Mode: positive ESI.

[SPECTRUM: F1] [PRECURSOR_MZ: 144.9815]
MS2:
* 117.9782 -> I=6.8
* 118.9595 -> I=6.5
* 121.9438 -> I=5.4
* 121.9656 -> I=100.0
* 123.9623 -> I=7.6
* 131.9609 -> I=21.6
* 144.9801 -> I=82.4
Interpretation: Reads as inorganic or metal-containing ion. tR 623 s.

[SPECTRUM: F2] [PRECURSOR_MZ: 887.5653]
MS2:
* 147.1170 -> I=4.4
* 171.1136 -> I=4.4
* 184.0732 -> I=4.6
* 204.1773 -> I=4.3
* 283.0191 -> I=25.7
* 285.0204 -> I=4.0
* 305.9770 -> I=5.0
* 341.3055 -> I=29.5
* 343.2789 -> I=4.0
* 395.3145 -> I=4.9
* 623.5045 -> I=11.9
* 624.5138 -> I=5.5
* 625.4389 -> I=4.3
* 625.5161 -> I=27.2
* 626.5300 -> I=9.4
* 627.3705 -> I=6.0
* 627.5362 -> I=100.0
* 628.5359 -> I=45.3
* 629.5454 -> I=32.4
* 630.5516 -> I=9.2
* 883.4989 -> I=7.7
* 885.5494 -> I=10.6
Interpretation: Tentatively the lipid PI 38:4 (C47H83O13P, [M+H]+). tR 566 s.
Peak assignments: 629.5454 C41H73O4+; 627.5362 C41H71O4+; 625.4389 C32H66O9P+; 395.3145 C24H43O4+; 341.3055 C21H41O3+; 285.0204 C4H14O12P+; 283.0191 C8H12O9P+; 147.1170 C11H15+

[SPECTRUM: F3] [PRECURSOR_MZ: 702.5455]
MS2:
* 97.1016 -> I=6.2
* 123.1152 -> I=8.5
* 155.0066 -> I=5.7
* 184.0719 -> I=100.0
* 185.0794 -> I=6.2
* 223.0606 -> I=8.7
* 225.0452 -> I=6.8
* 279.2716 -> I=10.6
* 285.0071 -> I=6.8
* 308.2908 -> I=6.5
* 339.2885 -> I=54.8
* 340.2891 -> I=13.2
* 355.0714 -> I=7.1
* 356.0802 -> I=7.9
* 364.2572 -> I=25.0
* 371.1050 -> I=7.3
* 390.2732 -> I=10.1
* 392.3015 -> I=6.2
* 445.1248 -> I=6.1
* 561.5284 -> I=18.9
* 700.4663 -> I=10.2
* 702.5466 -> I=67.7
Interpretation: Mass differences fit C2H8NO4P to 561.5284. Small ions: 97.1016 C7H13+. tR 623 s.

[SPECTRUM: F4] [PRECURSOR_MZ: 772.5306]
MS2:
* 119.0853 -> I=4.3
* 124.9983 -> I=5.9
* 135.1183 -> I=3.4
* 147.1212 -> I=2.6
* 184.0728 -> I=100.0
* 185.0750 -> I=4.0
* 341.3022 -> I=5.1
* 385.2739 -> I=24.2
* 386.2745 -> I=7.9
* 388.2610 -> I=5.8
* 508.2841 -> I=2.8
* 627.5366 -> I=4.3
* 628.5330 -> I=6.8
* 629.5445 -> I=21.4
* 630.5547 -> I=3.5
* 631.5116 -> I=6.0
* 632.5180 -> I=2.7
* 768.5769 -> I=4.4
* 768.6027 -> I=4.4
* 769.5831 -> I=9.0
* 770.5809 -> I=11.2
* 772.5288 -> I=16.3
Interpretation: Tentative composition C45H75NO7P+. Class: Glycerophospholipids. tR 646 s.
Peak assignments: 772.5288 C45H75NO7P+ (precursor); 385.2739 C25H37O3+; 341.3022 C21H41O3+; 184.0728 C5H15NO4P+; 124.9983 C2H6O4P+; 119.0853 C9H11+

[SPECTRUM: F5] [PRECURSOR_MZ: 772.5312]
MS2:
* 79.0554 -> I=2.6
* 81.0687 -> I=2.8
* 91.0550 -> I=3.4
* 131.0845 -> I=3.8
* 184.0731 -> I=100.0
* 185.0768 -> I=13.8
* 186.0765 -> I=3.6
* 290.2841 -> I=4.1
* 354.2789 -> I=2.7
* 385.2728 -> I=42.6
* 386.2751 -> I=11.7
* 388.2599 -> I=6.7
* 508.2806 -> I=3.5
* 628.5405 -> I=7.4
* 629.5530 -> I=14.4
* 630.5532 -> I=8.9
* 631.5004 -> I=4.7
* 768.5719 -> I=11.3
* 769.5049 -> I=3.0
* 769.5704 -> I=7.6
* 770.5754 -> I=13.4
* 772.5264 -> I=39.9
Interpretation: Tentative composition C45H75NO7P+. Class: Glycerophospholipids. tR 645 s.
Peak assignments: 772.5264 C45H75NO7P+ (precursor); 629.5530 C44H71NO+•; 628.5405 C44H70NO+; 290.2841 C20H36N+; 184.0731 C5H15NO4P+

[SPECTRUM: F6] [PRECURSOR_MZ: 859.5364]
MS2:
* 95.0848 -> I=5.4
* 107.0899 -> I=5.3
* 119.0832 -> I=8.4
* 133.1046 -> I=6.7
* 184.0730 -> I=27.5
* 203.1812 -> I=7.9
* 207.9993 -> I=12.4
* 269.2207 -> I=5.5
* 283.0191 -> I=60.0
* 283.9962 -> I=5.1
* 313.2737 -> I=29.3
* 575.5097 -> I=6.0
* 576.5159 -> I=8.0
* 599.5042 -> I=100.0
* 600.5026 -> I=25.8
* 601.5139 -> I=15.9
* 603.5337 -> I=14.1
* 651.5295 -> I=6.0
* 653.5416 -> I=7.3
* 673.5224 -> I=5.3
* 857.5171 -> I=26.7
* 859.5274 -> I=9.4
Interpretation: C45H80O13P+; most likely C45H79O13P as [M+H]+. No structure assigned. Class: Glycerophospholipids. A better scan would help confirm this. tR 620 s.
Peak assignments: 859.5274 C45H80O13P+ (precursor); 673.5224 C38H73O9+; 603.5337 C39H71O4+; 601.5139 C39H69O4+; 599.5042 C39H67O4+; 575.5097 C34H72O4P+; 313.2737 C19H37O3+; 283.0191 C8H12O9P+; 184.0730 C9H12O4+•; 95.0848 C7H11+

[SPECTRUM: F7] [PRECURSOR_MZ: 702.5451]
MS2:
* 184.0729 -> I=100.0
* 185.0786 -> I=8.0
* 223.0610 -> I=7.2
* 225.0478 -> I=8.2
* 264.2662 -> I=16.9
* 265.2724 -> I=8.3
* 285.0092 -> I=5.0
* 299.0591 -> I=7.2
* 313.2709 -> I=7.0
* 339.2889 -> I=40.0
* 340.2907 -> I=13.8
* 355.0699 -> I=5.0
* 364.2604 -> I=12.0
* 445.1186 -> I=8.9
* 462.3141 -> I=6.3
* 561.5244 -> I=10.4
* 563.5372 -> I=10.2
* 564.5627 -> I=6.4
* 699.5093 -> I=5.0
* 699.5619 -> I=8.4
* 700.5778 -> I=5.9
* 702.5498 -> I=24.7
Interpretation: Tentative composition C39H77NO7P+. A better scan would help confirm this. tR 625 s.
Peak assignments: 563.5372 C37H71O3+; 561.5244 C37H69O3+; 339.2889 C21H39O3+; 313.2709 C19H37O3+; 264.2662 C18H34N+; 184.0729 C5H15NO4P+

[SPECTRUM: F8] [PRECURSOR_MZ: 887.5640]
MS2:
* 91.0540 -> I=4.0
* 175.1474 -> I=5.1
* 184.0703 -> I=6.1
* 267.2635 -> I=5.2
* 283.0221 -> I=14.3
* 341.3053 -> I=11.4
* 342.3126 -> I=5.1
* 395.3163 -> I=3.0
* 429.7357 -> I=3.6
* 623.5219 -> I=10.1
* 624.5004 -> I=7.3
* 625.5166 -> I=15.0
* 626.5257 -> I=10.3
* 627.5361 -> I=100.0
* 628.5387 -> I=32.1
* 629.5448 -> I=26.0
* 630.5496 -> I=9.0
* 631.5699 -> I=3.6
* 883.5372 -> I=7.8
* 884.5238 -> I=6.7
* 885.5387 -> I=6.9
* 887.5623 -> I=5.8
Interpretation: Likely the lipid PI 38:4 (C47H83O13P, [M+H]+). tR 563 s.
Peak assignments: 887.5623 C47H84O13P+ (precursor); 629.5448 C41H73O4+; 627.5361 C41H71O4+; 626.5257 C41H70O4+•; 623.5219 C38H71O6+; 341.3053 C21H41O3+; 175.1474 C13H19+; 91.0540 C7H7+

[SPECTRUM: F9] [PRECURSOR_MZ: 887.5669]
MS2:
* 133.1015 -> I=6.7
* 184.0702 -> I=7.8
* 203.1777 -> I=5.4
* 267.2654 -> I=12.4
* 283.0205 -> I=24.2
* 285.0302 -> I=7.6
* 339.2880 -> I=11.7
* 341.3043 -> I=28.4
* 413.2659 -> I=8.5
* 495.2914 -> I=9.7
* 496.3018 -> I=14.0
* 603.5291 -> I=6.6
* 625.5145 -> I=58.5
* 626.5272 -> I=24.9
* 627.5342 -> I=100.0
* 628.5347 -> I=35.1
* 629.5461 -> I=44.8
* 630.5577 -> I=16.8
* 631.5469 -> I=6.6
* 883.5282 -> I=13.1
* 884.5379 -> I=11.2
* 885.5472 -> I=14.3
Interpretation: C47H84O13P+; most likely C47H83O13P as [M+H]+. No structure assigned. Class: Glycerophospholipids. tR 576 s.
Peak assignments: 630.5577 C41H74O4+•; 629.5461 C41H73O4+; 627.5342 C41H71O4+; 626.5272 C41H70O4+•; 603.5291 C39H71O4+; 496.3018 C27H44O8+•; 495.2914 C27H43O8+; 341.3043 C21H41O3+; 339.2880 C21H39O3+; 267.2654 C18H35O+; 203.1777 C15H23+; 133.1015 C10H13+

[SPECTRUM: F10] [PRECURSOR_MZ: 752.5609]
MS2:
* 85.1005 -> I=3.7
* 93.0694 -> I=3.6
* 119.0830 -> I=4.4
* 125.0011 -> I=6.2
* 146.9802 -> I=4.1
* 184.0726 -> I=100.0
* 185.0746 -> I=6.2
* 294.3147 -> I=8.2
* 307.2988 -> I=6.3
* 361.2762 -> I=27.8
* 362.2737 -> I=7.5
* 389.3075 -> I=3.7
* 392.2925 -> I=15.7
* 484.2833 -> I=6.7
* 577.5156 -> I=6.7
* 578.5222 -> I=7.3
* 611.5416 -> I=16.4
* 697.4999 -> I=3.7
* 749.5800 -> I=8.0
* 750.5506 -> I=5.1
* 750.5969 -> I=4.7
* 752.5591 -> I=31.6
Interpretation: Tentative composition C43H79NO7P+. tR 595 s.
Peak assignments: 752.5591 C43H79NO7P+ (precursor); 611.5416 C41H71O3+; 578.5222 C33H73NO4P+; 577.5156 C37H69O4+; 484.2833 C25H43NO6P+; 361.2762 C26H35N+•; 307.2988 C21H39O+; 294.3147 C20H40N+; 184.0726 C5H15NO4P+

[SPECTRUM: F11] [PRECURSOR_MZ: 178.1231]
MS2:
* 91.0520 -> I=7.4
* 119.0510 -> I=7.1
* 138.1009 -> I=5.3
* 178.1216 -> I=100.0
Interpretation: Composition C11H16NO+; not identified further. A better scan would help confirm this. tR 604 s.

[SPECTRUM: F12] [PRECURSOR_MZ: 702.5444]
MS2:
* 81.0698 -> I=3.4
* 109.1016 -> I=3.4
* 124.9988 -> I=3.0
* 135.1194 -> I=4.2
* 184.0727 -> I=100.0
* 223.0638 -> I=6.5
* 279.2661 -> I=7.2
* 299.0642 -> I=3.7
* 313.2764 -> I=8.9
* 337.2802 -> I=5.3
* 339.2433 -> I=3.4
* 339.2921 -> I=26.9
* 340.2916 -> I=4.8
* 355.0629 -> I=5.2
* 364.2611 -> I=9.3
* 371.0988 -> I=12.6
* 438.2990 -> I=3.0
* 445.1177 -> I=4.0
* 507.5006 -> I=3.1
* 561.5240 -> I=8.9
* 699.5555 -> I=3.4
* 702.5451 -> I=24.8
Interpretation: Tentative composition C39H77NO7P+. Class: Glycerophospholipids. tR 628 s.
Peak assignments: 702.5451 C39H77NO7P+ (precursor); 561.5240 C37H69O3+; 339.2921 C24H37N+•; 279.2661 C19H35O+; 184.0727 C5H15NO4P+

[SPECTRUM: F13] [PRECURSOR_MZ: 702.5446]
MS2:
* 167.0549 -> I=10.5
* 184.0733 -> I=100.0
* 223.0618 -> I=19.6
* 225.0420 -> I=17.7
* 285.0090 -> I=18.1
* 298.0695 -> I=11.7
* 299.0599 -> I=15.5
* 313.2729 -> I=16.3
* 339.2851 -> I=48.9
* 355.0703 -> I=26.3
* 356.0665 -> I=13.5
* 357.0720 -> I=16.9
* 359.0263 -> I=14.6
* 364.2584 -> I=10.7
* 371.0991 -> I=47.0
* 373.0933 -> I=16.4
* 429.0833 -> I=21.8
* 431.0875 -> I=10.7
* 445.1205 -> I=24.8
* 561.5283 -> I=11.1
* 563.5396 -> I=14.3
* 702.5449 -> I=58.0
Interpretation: Tentative composition C39H77NO7P+. A better scan would help confirm this. tR 619 s.

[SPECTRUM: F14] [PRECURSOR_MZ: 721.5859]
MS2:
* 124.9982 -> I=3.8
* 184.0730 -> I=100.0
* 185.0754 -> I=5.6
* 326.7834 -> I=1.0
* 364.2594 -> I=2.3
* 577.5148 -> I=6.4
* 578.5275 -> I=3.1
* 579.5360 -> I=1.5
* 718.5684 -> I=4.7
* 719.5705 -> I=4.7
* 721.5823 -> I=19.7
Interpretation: C39H82N2O7P+; most likely C39H81N2O7P as [M+H]+. No structure assigned. tR 581 s.
Peak assignments: 721.5823 C39H82N2O7P+ (precursor); 184.0730 C5H15NO4P+

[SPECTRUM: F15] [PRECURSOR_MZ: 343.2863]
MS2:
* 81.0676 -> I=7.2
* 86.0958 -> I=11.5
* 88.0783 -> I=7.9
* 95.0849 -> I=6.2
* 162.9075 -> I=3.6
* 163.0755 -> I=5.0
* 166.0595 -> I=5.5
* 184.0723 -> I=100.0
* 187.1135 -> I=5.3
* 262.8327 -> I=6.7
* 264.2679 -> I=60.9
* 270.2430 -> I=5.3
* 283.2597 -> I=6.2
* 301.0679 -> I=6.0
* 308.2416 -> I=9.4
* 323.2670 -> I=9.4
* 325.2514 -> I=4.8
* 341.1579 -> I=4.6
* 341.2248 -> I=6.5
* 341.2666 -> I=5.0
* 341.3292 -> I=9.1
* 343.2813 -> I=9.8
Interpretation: Small ions: 95.0849 C7H11+, 86.0958 C5H12N+. tR 637 s.

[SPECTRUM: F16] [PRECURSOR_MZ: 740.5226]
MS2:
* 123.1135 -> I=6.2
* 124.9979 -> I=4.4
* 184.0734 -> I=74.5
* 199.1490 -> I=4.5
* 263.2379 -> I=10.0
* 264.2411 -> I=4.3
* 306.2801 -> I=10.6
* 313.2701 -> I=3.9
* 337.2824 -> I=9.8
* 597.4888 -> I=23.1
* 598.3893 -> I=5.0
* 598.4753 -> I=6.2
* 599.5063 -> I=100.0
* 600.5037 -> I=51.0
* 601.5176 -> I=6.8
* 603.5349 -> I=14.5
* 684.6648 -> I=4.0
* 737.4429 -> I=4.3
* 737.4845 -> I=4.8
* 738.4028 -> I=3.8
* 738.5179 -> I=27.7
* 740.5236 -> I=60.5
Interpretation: Composition C41H75NO8P+; not identified further. Class: Glycerophospholipids. tR 650 s.
Peak assignments: 740.5236 C41H75NO8P+ (precursor); 603.5349 C39H71O4+; 601.5176 C39H69O4+; 597.4888 C39H65O4+; 306.2801 C20H36NO+; 263.2379 C18H31O+; 184.0734 C5H15NO4P+

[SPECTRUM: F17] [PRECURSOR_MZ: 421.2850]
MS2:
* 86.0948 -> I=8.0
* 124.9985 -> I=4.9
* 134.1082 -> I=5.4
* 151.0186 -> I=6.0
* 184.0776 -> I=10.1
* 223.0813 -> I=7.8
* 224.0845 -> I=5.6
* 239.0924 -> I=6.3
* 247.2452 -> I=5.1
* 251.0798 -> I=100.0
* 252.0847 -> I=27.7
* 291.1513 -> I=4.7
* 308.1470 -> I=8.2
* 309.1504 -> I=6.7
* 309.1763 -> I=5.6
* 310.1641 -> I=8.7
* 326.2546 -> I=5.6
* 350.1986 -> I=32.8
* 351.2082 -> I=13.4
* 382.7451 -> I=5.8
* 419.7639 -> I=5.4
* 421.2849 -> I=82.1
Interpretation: C27H37N2O2+; most likely C27H36N2O2 as [M+H]+. No structure assigned. Class: Anthracenes. tR 622 s.
Structure candidates for C27H36N2O2 [M+H]+, most likely first: 32% 1-(2-ethylhexylamino)-4-(pentylamino)anthracene-9,10-dione, CCCCCNc1ccc(NCC(CC)CCCC)c2c1C(=O)c1ccccc1C2=O; 29% CCCCC(CC)CNc1ccc(NCCC(C)C)c2c1C(=O)c1ccccc1C2=O; 39% other
Peak assignments: 421.2849 C27H37N2O2+ (precursor); 350.1986 C22H26N2O2+•; 251.0798 C15H11N2O2+

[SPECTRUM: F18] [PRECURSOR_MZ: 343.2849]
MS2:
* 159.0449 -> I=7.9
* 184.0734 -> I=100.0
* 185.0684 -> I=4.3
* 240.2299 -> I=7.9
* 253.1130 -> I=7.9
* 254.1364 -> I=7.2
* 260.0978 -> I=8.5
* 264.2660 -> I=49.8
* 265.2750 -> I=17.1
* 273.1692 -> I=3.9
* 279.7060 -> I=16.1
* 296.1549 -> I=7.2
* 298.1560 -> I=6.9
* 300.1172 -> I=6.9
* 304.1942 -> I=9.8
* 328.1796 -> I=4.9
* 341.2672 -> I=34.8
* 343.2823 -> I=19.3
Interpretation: Ranked ion formulas (unconfirmed): C21H35N4+, score 0.15. tR 637 s.

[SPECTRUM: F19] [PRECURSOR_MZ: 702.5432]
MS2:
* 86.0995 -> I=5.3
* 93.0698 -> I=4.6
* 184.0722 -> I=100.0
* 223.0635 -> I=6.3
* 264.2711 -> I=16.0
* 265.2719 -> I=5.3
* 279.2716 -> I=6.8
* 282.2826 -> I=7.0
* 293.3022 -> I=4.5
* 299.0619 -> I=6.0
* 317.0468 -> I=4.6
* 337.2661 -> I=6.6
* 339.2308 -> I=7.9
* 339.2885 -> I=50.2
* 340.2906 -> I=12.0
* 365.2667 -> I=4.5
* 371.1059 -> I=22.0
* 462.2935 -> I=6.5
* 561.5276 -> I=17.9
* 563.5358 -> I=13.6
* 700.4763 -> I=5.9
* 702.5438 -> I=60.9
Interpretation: Tentative composition C39H77NO7P+. Class: Glycerophospholipids. tR 625 s.
Peak assignments: 702.5438 C39H77NO7P+ (precursor); 563.5358 C37H71O3+; 462.2935 C23H45NO6P+; 365.2667 C22H37O4+; 339.2885 C21H39O3+; 339.2308 C23H31O2+; 184.0722 C5H15NO4P+; 93.0698 C7H9+

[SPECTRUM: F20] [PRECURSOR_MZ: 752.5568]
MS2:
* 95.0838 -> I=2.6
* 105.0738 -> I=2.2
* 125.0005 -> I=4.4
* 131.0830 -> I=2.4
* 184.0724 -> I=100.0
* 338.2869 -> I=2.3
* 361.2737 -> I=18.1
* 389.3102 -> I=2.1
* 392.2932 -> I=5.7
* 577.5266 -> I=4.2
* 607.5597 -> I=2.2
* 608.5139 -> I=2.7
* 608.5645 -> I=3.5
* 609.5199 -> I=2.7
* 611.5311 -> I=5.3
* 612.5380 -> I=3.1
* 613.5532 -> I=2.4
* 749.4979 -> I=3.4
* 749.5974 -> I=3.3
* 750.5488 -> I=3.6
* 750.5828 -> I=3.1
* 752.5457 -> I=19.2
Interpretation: Tentative composition C43H79NO7P+. Class: Glycerophospholipids. A better scan would help confirm this. tR 586 s.
Peak assignments: 577.5266 C34H74O4P+; 361.2737 C23H37O3+; 184.0724 C5H15NO4P+; 125.0005 C2H6O4P+

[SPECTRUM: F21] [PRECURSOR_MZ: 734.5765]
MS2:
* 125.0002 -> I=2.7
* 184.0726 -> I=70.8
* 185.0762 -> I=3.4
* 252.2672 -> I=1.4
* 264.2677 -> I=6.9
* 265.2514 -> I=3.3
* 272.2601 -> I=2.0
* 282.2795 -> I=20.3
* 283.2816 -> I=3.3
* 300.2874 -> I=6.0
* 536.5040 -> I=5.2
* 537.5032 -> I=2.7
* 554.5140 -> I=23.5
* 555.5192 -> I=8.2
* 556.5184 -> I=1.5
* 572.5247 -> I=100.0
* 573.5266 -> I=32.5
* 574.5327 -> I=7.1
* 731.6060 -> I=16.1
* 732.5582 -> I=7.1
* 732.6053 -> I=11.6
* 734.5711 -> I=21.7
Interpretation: Mass differences fit C6H10O5 to 572.5247, C6H12O6 to 554.5140. tR 586 s.

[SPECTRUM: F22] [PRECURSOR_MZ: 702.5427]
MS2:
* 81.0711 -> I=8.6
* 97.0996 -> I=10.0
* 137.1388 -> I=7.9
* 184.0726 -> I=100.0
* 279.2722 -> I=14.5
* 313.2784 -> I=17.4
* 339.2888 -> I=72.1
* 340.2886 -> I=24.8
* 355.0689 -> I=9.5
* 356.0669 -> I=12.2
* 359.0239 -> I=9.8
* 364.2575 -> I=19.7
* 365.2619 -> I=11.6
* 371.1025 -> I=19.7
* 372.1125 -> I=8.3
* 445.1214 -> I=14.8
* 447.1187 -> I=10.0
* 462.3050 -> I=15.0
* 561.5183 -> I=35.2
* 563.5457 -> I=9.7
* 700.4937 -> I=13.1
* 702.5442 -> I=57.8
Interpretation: Tentative composition C39H77NO7P+. Class: Glycerophospholipids. tR 622 s.
Peak assignments: 702.5442 C39H77NO7P+ (precursor); 561.5183 C37H69O3+; 364.2575 C18H39NO4P+; 339.2888 C21H39O3+; 184.0726 C5H15NO4P+; 97.0996 C7H13+

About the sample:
Species: Mus musculus
Acquired on: Bruker impact HD (Q-TOF)
Study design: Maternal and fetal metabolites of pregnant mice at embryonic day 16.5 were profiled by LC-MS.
Run details: time: embryonic day 16.5
Project: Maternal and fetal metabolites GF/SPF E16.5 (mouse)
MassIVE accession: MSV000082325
